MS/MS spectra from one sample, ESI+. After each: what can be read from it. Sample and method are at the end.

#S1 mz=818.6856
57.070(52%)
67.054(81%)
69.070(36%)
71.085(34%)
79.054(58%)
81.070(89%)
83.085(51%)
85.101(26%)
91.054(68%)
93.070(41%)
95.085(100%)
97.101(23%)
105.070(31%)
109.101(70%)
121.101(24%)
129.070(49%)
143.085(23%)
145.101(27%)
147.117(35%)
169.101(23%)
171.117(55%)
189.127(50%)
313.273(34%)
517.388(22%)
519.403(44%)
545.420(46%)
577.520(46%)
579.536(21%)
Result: Fragments with one fitting formula: 171.117 C13H15+, 169.101 C13H13+, 147.117 C11H15+, 145.101 C11H13+, 143.085 C11H11+, 129.070 C10H9+, 109.101 C8H13+, 105.070 C8H9+, 97.101 C7H13+, 95.085 C7H11+, 93.070 C7H9+, 91.054 C7H7+, 85.101 C6H13+, 83.085 C6H11+, 81.070 C6H9+, 79.054 C6H7+, 71.085 C5H11+, 69.070 C5H9+, 67.054 C5H7+, 57.070 C4H9+. Often a marker: 91.054 (benzyl or tropylium); isomers are possible. CE 27.5.

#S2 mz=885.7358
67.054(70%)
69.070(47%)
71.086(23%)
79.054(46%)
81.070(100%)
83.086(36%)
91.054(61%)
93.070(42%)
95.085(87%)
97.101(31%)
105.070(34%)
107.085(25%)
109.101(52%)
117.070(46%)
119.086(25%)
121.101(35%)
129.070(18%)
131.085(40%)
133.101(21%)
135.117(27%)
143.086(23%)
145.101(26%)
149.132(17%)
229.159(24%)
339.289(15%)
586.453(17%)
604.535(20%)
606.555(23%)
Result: Fragments with one fitting formula: 149.132 C11H17+, 145.101 C11H13+, 135.117 C10H15+, 133.101 C10H13+, 131.085 C10H11+, 129.070 C10H9+, 119.086 C9H11+, 117.070 C9H9+, 109.101 C8H13+, 107.085 C8H11+, 105.070 C8H9+, 97.101 C7H13+, 95.085 C7H11+, 93.070 C7H9+, 91.054 C7H7+, 83.086 C6H11+, 81.070 C6H9+, 79.054 C6H7+, 71.086 C5H11+, 69.070 C5H9+, 67.054 C5H7+. Often a marker: 91.054 (benzyl or tropylium); isomers are possible. CE 27.5.

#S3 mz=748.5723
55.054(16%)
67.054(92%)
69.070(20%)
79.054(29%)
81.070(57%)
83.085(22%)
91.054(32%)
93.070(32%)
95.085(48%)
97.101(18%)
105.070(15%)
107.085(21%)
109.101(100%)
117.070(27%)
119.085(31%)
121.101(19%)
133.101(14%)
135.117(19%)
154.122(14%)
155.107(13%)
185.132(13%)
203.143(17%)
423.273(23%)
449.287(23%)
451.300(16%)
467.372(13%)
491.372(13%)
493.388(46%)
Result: Tentative formulas, best first: C44H78NO8+ (score 0.76, explains 96%). Top candidate: [M+H]+ of C44H77NO8. If C44H78NO8+: peaks explained: 493.388 C30H53O5+, 491.372 C30H51O5+, 467.372 C28H51O5+, 423.273 C24H39O6+, 203.143 C14H19O+, 185.132 C14H17+, 155.107 C9H15O2+, 154.122 C9H16NO+, 135.117 C10H15+, 133.101 C10H13+, 119.085 C9H11+, 117.070 C9H9+, 109.101 C8H13+, 107.085 C8H11+, 105.070 C8H9+, 97.101 C7H13+, 95.085 C7H11+, 93.070 C7H9+, 91.054 C7H7+, 83.085 C6H11+, 81.070 C6H9+, 79.054 C6H7+, 69.070 C5H9+, 67.054 C5H7+, 55.054 C4H7+. CE 27.5.

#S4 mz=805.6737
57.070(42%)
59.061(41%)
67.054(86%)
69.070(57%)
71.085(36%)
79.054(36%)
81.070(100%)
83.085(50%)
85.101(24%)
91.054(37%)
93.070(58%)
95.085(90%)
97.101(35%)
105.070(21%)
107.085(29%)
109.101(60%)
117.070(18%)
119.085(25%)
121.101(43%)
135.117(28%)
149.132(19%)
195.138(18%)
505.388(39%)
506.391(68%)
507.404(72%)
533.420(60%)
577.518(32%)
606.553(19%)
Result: Fragments with one fitting formula: 149.132 C11H17+, 135.117 C10H15+, 119.085 C9H11+, 117.070 C9H9+, 109.101 C8H13+, 107.085 C8H11+, 105.070 C8H9+, 97.101 C7H13+, 95.085 C7H11+, 93.070 C7H9+, 91.054 C7H7+, 85.101 C6H13+, 83.085 C6H11+, 81.070 C6H9+, 79.054 C6H7+, 71.085 C5H11+, 69.070 C5H9+, 67.054 C5H7+, 59.061 C2H7N2+, 57.070 C4H9+. Often a marker: 91.054 (benzyl or tropylium); isomers are possible. CE 27.5.

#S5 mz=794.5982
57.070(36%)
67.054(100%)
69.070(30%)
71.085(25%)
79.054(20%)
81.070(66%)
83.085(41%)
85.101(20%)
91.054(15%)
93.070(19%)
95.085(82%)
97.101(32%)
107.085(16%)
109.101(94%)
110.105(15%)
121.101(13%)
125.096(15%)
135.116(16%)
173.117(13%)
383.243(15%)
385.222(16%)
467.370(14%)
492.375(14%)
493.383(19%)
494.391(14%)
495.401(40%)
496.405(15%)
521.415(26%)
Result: Fragments with one fitting formula: 173.117 C9H17O3+, 135.116 C10H15+, 125.096 C8H13O+, 109.101 C8H13+, 107.085 C8H11+, 97.101 C7H13+, 95.085 C7H11+, 93.070 C7H9+, 91.054 C7H7+, 85.101 C6H13+, 83.085 C6H11+, 81.070 C6H9+, 79.054 C6H7+, 71.085 C5H11+, 69.070 C5H9+, 67.054 C5H7+, 57.070 C4H9+. Often a marker: 91.054 (benzyl or tropylium); isomers are possible. CE 27.5.

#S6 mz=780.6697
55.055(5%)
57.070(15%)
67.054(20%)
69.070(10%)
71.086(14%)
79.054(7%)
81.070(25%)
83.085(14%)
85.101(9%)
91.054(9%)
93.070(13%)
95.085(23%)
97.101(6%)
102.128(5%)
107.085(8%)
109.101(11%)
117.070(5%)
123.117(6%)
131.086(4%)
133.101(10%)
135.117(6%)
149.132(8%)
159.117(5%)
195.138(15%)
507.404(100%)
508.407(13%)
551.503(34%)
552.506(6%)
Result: Fragments with one fitting formula: 149.132 C11H17+, 135.117 C10H15+, 133.101 C10H13+, 109.101 C8H13+, 107.085 C8H11+, 97.101 C7H13+, 95.085 C7H11+, 93.070 C7H9+, 91.054 C7H7+, 85.101 C6H13+, 83.085 C6H11+, 81.070 C6H9+, 79.054 C6H7+, 71.086 C5H11+, 69.070 C5H9+, 67.054 C5H7+, 57.070 C4H9+. CE 27.5.

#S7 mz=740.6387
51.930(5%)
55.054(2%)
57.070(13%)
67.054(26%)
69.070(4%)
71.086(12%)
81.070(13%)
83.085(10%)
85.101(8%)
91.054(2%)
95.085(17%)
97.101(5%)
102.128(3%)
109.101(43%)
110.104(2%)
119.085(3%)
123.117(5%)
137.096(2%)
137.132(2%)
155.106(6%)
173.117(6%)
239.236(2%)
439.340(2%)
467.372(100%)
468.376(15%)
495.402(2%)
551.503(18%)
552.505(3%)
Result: Tentative composition C44H86NO7+. CE 27.5.
Peak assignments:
551.503 C35H67O4+
467.372 C28H51O5+
173.117 C9H17O3+
155.106 C9H15O2+
109.101 C8H13+
97.101 C7H13+
95.085 C7H11+
85.101 C6H13+
83.085 C6H11+
81.070 C6H9+
71.086 C5H11+
69.070 C5H9+
67.054 C5H7+
57.070 C4H9+

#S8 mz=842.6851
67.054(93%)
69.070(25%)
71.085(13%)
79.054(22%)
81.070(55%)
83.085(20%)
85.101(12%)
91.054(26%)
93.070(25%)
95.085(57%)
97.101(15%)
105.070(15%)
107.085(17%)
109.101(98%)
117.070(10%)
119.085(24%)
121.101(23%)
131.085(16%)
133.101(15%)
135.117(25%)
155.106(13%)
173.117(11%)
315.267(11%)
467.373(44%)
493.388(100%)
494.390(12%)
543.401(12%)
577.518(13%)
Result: Fragments with one fitting formula: 173.117 C9H17O3+, 155.106 C9H15O2+, 135.117 C10H15+, 133.101 C10H13+, 131.085 C10H11+, 119.085 C9H11+, 117.070 C9H9+, 109.101 C8H13+, 107.085 C8H11+, 105.070 C8H9+, 97.101 C7H13+, 95.085 C7H11+, 93.070 C7H9+, 91.054 C7H7+, 85.101 C6H13+, 83.085 C6H11+, 81.070 C6H9+, 79.054 C6H7+, 71.085 C5H11+, 69.070 C5H9+, 67.054 C5H7+. Often a marker: 91.054 (benzyl or tropylium); isomers are possible. CE 27.5.

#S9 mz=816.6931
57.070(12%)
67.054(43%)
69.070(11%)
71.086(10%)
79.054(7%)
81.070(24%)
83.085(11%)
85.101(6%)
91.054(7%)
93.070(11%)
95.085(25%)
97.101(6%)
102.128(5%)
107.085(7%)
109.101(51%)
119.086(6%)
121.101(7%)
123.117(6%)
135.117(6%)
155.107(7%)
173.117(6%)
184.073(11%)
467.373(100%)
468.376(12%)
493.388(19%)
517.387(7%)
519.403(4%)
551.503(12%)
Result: Fragments with one fitting formula: 173.117 C9H17O3+, 155.107 C9H15O2+, 135.117 C10H15+, 119.086 C9H11+, 109.101 C8H13+, 107.085 C8H11+, 102.128 C6H16N+, 97.101 C7H13+, 95.085 C7H11+, 93.070 C7H9+, 91.054 C7H7+, 85.101 C6H13+, 83.085 C6H11+, 81.070 C6H9+, 79.054 C6H7+, 71.086 C5H11+, 69.070 C5H9+, 67.054 C5H7+, 57.070 C4H9+. CE 27.5.

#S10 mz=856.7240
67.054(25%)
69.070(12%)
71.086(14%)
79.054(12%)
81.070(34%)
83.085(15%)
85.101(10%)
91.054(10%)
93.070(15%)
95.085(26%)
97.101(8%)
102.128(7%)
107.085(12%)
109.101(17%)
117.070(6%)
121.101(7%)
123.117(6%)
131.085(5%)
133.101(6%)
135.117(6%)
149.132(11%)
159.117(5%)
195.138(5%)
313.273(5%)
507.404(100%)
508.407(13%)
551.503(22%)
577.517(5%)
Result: Fragments with one fitting formula: 159.117 C12H15+, 149.132 C11H17+, 135.117 C10H15+, 133.101 C10H13+, 131.085 C10H11+, 117.070 C9H9+, 109.101 C8H13+, 107.085 C8H11+, 102.128 C6H16N+, 97.101 C7H13+, 95.085 C7H11+, 93.070 C7H9+, 91.054 C7H7+, 85.101 C6H13+, 83.085 C6H11+, 81.070 C6H9+, 79.054 C6H7+, 71.086 C5H11+, 69.070 C5H9+, 67.054 C5H7+. CE 27.5.

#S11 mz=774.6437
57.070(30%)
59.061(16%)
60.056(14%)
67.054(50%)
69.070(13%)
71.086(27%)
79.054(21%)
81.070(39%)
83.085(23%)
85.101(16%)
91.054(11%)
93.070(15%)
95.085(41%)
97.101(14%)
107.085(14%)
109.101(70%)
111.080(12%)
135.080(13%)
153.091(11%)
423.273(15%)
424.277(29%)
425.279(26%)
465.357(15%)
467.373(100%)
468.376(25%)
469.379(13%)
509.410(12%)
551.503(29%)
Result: Fragments with one fitting formula: 153.091 C9H13O2+, 135.080 C9H11O+, 111.080 C7H11O+, 109.101 C8H13+, 107.085 C8H11+, 97.101 C7H13+, 95.085 C7H11+, 93.070 C7H9+, 91.054 C7H7+, 85.101 C6H13+, 83.085 C6H11+, 81.070 C6H9+, 79.054 C6H7+, 71.086 C5H11+, 69.070 C5H9+, 67.054 C5H7+, 59.061 C2H7N2+, 57.070 C4H9+. CE 27.5.

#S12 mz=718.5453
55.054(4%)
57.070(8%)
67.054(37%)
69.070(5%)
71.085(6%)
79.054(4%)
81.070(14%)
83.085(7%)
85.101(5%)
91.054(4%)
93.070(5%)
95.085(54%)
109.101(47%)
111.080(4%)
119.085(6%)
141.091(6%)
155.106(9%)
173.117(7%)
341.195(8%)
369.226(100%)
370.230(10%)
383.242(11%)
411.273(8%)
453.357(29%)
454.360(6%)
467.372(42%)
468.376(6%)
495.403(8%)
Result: Tentative composition C39H76NO10+. Estimated probability 0.68. CE 27.5.
Peak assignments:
495.403 C30H55O5+
467.372 C28H51O5+
453.357 C27H49O5+
383.242 C21H35O6+
369.226 C20H33O6+
341.195 C18H29O6+
173.117 C9H17O3+
155.106 C9H15O2+
141.091 C8H13O2+
119.085 C9H11+
111.080 C7H11O+
109.101 C8H13+
95.085 C7H11+
93.070 C7H9+
91.054 C7H7+
85.101 C6H13+
83.085 C6H11+
81.070 C6H9+
79.054 C6H7+
71.085 C5H11+
69.070 C5H9+
67.054 C5H7+
57.070 C4H9+

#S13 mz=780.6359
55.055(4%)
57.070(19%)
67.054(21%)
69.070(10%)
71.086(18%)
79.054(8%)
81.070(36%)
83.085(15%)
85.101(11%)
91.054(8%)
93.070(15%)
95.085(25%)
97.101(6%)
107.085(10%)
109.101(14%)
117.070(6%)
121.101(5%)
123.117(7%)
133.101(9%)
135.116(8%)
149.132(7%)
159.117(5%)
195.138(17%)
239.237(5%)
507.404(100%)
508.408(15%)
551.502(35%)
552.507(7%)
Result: Fragments with one fitting formula: 149.132 C11H17+, 135.116 C10H15+, 133.101 C10H13+, 117.070 C9H9+, 109.101 C8H13+, 107.085 C8H11+, 97.101 C7H13+, 95.085 C7H11+, 93.070 C7H9+, 91.054 C7H7+, 85.101 C6H13+, 83.085 C6H11+, 81.070 C6H9+, 79.054 C6H7+, 71.086 C5H11+, 69.070 C5H9+, 67.054 C5H7+, 57.070 C4H9+. CE 27.5.

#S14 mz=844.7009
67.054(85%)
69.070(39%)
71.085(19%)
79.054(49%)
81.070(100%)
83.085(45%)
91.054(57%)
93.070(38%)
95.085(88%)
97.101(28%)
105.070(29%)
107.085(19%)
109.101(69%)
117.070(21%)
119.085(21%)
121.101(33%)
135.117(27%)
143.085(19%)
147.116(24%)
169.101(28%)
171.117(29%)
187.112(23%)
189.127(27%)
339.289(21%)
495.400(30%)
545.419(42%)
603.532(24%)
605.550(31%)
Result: Fragments with one fitting formula: 171.117 C13H15+, 169.101 C13H13+, 147.116 C11H15+, 143.085 C11H11+, 135.117 C10H15+, 119.085 C9H11+, 117.070 C9H9+, 109.101 C8H13+, 107.085 C8H11+, 105.070 C8H9+, 97.101 C7H13+, 95.085 C7H11+, 93.070 C7H9+, 91.054 C7H7+, 83.085 C6H11+, 81.070 C6H9+, 79.054 C6H7+, 71.085 C5H11+, 69.070 C5H9+, 67.054 C5H7+. Often a marker: 91.054 (benzyl or tropylium); isomers are possible. CE 27.5.

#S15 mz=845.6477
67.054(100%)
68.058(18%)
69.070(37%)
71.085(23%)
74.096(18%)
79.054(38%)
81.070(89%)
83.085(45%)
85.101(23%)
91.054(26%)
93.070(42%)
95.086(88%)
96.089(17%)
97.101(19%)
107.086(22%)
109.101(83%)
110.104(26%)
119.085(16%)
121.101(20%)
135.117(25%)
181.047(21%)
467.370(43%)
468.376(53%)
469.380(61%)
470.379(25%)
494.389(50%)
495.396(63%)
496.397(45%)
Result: Fragments with one fitting formula: 135.117 C10H15+, 119.085 C9H11+, 109.101 C8H13+, 107.086 C8H11+, 97.101 C7H13+, 95.086 C7H11+, 93.070 C7H9+, 91.054 C7H7+, 85.101 C6H13+, 83.085 C6H11+, 81.070 C6H9+, 79.054 C6H7+, 74.096 C4H12N+, 71.085 C5H11+, 69.070 C5H9+, 67.054 C5H7+. Often a marker: 91.054 (benzyl or tropylium); isomers are possible. CE 27.5.

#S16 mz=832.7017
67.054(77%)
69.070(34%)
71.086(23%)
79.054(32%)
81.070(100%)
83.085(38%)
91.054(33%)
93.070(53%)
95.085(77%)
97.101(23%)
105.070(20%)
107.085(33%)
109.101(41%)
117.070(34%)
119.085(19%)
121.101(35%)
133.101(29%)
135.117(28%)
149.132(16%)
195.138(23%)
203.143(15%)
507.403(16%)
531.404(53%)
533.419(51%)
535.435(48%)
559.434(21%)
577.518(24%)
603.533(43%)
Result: Tentative composition C51H94NO7+. CE 27.5.
Peak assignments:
603.533 C39H71O4+
577.518 C37H69O4+
559.434 C35H59O5+
535.435 C33H59O5+
533.419 C33H57O5+
531.404 C33H55O5+
507.403 C31H55O5+
203.143 C14H19O+
195.138 C12H19O2+
149.132 C11H17+
135.117 C10H15+
133.101 C10H13+
119.085 C9H11+
117.070 C9H9+
109.101 C8H13+
107.085 C8H11+
105.070 C8H9+
97.101 C7H13+
95.085 C7H11+
93.070 C7H9+
91.054 C7H7+
83.085 C6H11+
81.070 C6H9+
79.054 C6H7+
71.086 C5H11+
69.070 C5H9+
67.054 C5H7+

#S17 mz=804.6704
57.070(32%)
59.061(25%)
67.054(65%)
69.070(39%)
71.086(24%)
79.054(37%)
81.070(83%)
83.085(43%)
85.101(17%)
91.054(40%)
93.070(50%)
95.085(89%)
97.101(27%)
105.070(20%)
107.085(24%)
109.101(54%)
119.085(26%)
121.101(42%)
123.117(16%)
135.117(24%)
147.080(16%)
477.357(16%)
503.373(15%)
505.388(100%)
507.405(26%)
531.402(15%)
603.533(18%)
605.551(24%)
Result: Fragments with one fitting formula: 135.117 C10H15+, 119.085 C9H11+, 109.101 C8H13+, 107.085 C8H11+, 105.070 C8H9+, 97.101 C7H13+, 95.085 C7H11+, 93.070 C7H9+, 91.054 C7H7+, 85.101 C6H13+, 83.085 C6H11+, 81.070 C6H9+, 79.054 C6H7+, 71.086 C5H11+, 69.070 C5H9+, 67.054 C5H7+, 59.061 C2H7N2+, 57.070 C4H9+. Often a marker: 91.054 (benzyl or tropylium); isomers are possible. CE 27.5.

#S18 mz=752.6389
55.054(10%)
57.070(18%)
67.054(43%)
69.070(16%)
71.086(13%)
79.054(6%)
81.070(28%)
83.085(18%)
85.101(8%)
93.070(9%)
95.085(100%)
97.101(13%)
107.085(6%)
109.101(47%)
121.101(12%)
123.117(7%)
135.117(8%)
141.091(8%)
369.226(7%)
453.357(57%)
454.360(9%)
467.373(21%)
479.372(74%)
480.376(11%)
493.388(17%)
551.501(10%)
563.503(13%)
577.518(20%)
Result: Tentative composition C45H86NO7+. CE 27.5.
Peak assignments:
577.518 C37H69O4+
563.503 C36H67O4+
551.501 C35H67O4+
493.388 C30H53O5+
479.372 C29H51O5+
467.373 C28H51O5+
453.357 C27H49O5+
369.226 C20H33O6+
141.091 C8H13O2+
135.117 C10H15+
109.101 C8H13+
107.085 C8H11+
97.101 C7H13+
95.085 C7H11+
93.070 C7H9+
85.101 C6H13+
83.085 C6H11+
81.070 C6H9+
79.054 C6H7+
71.086 C5H11+
69.070 C5H9+
67.054 C5H7+
57.070 C4H9+
55.054 C4H7+

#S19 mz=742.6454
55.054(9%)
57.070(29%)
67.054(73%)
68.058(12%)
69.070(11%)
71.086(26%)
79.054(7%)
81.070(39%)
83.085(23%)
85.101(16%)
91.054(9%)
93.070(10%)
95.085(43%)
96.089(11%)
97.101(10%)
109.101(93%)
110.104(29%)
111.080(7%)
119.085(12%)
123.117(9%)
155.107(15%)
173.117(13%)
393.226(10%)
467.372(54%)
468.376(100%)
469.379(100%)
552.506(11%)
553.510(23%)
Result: Ion formula C44H86NO7+; adduct and structure open. The selected precursor is its M+2 isotope peak. Estimated probability 0.91. CE 27.5.
